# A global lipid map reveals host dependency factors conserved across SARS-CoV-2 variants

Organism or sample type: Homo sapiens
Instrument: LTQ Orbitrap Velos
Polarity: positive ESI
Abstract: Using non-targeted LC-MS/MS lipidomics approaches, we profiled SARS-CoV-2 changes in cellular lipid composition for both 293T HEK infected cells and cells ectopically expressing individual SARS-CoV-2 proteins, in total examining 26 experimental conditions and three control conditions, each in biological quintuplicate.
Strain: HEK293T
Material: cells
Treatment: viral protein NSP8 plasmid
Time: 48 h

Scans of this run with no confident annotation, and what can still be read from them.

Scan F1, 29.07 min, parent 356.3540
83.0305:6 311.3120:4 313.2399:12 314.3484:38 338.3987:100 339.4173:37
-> Ion formula probably C22H46NO2+. Some main peaks are unassigned, so the spectrum may be mixed.

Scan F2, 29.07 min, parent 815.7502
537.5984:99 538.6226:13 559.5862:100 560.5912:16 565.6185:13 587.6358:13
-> Ion formula probably C51H100NaO5+. This ion alone may not settle the call. (p = 0.71).
Annotated peaks: 537.5984 C37H77O+; 559.5862 C39H75O+

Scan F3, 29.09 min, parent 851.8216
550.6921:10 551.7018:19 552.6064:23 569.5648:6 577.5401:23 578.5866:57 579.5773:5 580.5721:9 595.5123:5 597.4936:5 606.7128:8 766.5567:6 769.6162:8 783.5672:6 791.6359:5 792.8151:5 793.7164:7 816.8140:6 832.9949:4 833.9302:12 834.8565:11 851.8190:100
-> Ion formula probably C53H107N2O5+. A better scan would help confirm this.

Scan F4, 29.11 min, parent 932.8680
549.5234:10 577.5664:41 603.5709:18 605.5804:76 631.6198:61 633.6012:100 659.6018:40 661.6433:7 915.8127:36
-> Composition C59H114NO6+; not identified further.

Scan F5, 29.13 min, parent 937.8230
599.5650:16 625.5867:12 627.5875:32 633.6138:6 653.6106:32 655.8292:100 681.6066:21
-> Composition C59H110NaO6+; not identified further. A better scan would help confirm this.

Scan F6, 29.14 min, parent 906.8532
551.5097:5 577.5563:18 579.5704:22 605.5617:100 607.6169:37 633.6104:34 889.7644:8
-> Ion formula probably C57H112NO6+.

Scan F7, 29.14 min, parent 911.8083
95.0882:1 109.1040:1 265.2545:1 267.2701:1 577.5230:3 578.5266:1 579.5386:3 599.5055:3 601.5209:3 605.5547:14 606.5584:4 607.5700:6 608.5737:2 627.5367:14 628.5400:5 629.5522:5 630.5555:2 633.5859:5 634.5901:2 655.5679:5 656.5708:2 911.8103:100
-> Likely formula C57H108O6 ([M+Na]+, ion C57H108NaO6+). (p = 0.87).
Annotated peaks: 265.2545 C18H33O+; 267.2701 C18H35O+; 577.5230 C37H69O4+; 579.5386 C37H71O4+; 599.5055 C37H68NaO4+; 605.5547 C39H73O4+; 607.5700 C39H75O4+; 627.5367 C39H72NaO4+; 633.5859 C41H77O4+; 655.5679 C41H76NaO4+; 911.8103 C57H108NaO6+ (precursor)

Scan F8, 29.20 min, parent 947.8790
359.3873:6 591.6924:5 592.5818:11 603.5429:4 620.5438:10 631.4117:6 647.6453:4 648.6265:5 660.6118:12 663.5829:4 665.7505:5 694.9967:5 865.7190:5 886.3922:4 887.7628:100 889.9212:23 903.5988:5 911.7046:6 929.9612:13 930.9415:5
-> Ion formula probably C59H115N2O6+. This ion alone may not settle the call.
